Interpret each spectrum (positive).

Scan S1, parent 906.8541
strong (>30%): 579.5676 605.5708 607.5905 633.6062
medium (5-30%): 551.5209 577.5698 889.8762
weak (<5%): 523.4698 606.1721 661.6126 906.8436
Composition C57H112NO6+; not identified further. This scan alone may not settle the call. Observed at 1746 s.

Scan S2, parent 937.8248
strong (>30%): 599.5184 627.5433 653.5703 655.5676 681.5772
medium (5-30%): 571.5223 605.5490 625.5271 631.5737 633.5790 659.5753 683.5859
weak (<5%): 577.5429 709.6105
Composition C59H110NaO6+; not identified further. This scan alone may not settle the call. Observed at 1747 s.

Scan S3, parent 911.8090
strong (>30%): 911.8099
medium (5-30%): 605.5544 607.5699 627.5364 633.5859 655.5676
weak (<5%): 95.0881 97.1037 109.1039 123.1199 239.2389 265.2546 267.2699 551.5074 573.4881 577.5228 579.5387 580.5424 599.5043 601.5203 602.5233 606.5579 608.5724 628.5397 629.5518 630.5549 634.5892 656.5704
Ion C57H108NaO6+, likely [M+Na]+ of C57H108O6; structure open. Likely class: Glycerolipids. Observed at 1748 s.
Peak formulas, by exact mass: 239.2389 C16H31O+ | 265.2546 C18H33O+ | 267.2699 C18H35O+ | 551.5074 C35H67O4+ | 573.4881 C35H66NaO4+ | 577.5228 C37H69O4+ | 579.5387 C37H71O4+ | 599.5043 C37H68NaO4+ | 601.5203 C37H70NaO4+ | 605.5544 C39H73O4+ | 607.5699 C39H75O4+ | 627.5364 C39H72NaO4+ | 629.5518 C39H74NaO4+ | 633.5859 C41H77O4+ | 655.5676 C41H76NaO4+ | 911.8099 C57H108NaO6+ precursor

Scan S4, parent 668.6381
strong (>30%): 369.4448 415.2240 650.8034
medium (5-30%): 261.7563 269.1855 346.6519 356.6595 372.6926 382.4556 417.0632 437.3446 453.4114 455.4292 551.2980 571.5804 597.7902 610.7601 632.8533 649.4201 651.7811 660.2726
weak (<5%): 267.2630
Best ion formula, uncertain: C45H82NO2+. This scan alone may not settle the call. Observed at 1748 s.

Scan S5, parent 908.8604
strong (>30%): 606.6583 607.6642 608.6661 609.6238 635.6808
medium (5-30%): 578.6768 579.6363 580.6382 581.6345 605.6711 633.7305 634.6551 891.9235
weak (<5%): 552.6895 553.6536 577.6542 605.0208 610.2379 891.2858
Composition C57H112NO6+; not identified further. The selected precursor is its M+2 isotope peak. Observed at 1749 s.

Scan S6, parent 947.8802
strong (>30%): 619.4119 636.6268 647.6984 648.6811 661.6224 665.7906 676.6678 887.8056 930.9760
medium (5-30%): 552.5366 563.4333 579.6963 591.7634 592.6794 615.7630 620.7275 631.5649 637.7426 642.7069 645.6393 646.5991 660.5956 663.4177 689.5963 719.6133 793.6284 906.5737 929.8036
Best ion formula, uncertain: C59H115N2O6+. This ion alone may not settle the call. Observed at 1749 s.

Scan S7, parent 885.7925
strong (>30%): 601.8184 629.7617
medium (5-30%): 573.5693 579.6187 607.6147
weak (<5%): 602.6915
Composition C55H106NaO6+; not identified further. This scan alone may not settle the call. Observed at 1751 s.

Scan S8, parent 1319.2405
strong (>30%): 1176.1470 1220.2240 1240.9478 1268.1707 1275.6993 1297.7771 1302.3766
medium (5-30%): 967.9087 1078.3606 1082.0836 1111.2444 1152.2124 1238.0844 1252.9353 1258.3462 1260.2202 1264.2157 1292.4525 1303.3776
Best ion formula, uncertain: C90H160NO4+. This ion alone may not settle the call. Some main peaks are unassigned, so the spectrum may be mixed. Observed at 1751 s.

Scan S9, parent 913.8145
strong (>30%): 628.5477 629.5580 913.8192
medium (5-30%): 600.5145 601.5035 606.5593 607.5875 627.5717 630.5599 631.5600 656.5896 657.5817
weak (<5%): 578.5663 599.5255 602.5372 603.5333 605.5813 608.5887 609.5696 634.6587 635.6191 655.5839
Best ion formula, uncertain: C57H108NaO6+. The selected precursor is its M+2 isotope peak. Observed at 1753 s.

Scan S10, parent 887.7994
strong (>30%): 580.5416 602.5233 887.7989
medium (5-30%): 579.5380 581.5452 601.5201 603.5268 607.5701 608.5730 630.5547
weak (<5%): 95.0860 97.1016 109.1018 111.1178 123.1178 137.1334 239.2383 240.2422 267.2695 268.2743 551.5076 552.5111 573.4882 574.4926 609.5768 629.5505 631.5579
Best ion formula, uncertain: C55H106NaO6+. The selected precursor is its M+2 isotope peak. Observed at 1755 s.

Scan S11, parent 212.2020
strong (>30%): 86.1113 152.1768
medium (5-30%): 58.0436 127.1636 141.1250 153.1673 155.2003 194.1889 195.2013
Best ion formula, uncertain: C13H26NO+. Some main peaks are unassigned, so the spectrum may be mixed. Observed at 1757 s.

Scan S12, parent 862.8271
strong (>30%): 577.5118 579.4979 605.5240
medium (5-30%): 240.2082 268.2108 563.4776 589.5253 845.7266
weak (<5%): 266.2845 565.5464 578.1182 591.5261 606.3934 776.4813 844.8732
Composition C55H108NO5+; not identified further. This scan alone may not settle the call. Observed at 1758 s.

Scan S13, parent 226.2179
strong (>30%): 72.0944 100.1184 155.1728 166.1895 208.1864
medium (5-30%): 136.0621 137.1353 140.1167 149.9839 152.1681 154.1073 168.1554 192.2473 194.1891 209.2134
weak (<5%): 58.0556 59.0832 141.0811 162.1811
Best ion formula, uncertain: C14H28NO+. Some main peaks are unassigned, so the spectrum may be mixed. Observed at 1760 s.

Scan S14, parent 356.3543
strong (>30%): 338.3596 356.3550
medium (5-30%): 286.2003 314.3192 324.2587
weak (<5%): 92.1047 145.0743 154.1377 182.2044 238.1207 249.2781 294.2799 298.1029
Composition C22H46NO2+; not identified further. Some main peaks are unassigned, so the spectrum may be mixed. Observed at 1761 s.

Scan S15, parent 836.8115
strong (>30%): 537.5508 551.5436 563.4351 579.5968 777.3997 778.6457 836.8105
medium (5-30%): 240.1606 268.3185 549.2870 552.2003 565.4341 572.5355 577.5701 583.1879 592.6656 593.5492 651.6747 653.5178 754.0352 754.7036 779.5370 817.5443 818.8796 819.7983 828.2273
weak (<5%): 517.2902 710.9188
Best ion formula, uncertain: C53H106NO5+. Observed at 1761 s.

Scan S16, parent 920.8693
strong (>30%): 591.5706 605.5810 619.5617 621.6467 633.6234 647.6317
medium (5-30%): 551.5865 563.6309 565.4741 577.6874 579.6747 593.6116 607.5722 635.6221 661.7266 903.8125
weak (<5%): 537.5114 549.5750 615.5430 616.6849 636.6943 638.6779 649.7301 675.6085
Best ion formula, uncertain: C58H114NO6+. Observed at 1762 s.

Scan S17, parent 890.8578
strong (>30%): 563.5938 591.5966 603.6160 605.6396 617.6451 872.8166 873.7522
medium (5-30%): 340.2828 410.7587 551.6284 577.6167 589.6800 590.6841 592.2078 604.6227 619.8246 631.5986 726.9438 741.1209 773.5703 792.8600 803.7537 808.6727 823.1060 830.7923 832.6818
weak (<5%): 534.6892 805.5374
Best ion formula, uncertain: C57H112NO5+. Observed at 1763 s.

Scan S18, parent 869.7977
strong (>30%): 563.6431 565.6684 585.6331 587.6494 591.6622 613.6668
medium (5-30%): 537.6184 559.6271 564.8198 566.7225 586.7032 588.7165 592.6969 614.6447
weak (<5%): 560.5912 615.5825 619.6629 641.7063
Best ion formula, uncertain: C55H106NaO5+. This ion alone may not settle the call. Observed at 1766 s.

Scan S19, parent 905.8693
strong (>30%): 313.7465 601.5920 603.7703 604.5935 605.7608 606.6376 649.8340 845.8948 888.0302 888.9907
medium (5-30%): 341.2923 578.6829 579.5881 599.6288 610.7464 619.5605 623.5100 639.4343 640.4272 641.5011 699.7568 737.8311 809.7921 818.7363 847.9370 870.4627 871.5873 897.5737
Best ion formula, uncertain: C57H113N2O5+. This ion alone may not settle the call. Observed at 1768 s.

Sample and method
Sample origin: Homo sapiens
Mass spectrometer: LTQ Orbitrap Velos
Preparation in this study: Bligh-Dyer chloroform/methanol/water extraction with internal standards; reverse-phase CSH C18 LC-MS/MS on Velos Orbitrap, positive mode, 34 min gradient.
Strain: HEK293T
Treatment: viral protein NSP7 plasmid
Time: 48 h
Material: cells
Title: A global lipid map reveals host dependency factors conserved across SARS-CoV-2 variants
